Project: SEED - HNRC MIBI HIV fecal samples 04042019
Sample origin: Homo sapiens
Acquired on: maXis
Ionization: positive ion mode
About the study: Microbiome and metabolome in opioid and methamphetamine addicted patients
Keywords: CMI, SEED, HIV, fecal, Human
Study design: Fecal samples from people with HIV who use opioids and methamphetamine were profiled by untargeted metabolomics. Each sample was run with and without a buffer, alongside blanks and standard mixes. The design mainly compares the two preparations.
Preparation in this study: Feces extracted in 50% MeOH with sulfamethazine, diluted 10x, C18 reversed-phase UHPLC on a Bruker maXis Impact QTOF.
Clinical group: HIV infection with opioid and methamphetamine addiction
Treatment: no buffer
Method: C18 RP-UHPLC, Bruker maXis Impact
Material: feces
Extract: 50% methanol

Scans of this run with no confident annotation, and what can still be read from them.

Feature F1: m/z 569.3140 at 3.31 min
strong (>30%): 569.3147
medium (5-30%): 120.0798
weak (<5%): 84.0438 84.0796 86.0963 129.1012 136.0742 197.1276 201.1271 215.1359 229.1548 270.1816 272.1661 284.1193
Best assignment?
By mass alone: 120.0798 C8H10N+, 86.0963 C5H12N+, 84.0796 C5H10N+, 84.0438 C4H6NO+. Commonly read as 120.0798 (phenylalanine immonium), 86.0963 (leucine or isoleucine immonium), 84.0796 (lysine or pipecolate immonium), though other structures fit.

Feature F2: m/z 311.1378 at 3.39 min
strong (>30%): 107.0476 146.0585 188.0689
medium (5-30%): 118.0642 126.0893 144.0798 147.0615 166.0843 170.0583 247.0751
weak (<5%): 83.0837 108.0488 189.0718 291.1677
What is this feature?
Ion C18H19N2O3+, likely [M+H]+ of C18H18N2O3; structure open.
Annotated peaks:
- m/z 188.0689 C11H10NO2+
- m/z 170.0583 C11H8NO+
- m/z 166.0843 C9H12NO2+
- m/z 146.0585 C9H8NO+
- m/z 144.0798 C10H10N+
- m/z 126.0893 C7H12NO+
- m/z 118.0642 C8H8N+
- m/z 107.0476 C7H7O+
Chance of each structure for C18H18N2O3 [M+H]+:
- O=C(O)C(Cc1c[nH]c2ccccc12)NCc1ccc(O)cc1 30%
- none of these 70%

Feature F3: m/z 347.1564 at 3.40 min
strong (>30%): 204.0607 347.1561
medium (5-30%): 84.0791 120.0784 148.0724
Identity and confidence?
Ion formula probably C16H24N2NaO5+.
Annotated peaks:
- m/z 347.1561 C16H24N2NaO5+ (precursor)
- m/z 204.0607 C9H11NNaO3+
- m/z 148.0724 C7H11NNaO+
- m/z 84.0791 C5H10N+

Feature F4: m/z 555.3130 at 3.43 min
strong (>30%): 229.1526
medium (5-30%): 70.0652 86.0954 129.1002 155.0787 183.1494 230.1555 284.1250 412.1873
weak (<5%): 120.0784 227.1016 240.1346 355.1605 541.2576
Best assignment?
Ion formula probably C25H43N6O8+. This spectrum alone may not be enough to confirm it.
Annotated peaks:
- m/z 284.1250 C17H18NO3+
- m/z 229.1526 C11H21N2O3+
- m/z 129.1002 C6H13N2O+
- m/z 120.0784 C8H10N+
- m/z 86.0954 C5H12N+
- m/z 70.0652 C4H8N+

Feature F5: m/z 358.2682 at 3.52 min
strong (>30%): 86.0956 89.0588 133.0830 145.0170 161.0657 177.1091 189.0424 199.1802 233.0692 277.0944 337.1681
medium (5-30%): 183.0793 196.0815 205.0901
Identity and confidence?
Composition C18H36N3O4+; not identified further. A better scan would help confirm this.

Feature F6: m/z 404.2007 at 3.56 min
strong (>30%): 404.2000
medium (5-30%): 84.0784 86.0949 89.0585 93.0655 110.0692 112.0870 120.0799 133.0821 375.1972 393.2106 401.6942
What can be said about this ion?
Ion formula probably C20H31NNaO6+. Another ion of the same compound would help confirm this.
Annotated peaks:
- m/z 404.2000 C20H31NNaO6+ (precursor)
- m/z 375.1972 C19H30NNaO5+•
- m/z 120.0799 C8H10N+
- m/z 89.0585 C4H9O2+
- m/z 86.0949 C5H12N+

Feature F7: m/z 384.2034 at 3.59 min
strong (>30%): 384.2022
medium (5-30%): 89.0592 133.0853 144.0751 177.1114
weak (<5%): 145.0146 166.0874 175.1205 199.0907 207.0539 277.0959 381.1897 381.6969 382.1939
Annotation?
Ion formula probably C23H27N3NaO+. A better scan would help confirm this.

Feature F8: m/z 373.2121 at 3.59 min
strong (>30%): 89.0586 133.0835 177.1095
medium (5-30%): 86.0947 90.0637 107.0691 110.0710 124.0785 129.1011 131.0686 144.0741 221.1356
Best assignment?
Reads as magnesium adduct ion (MgC17H35NO4S+).
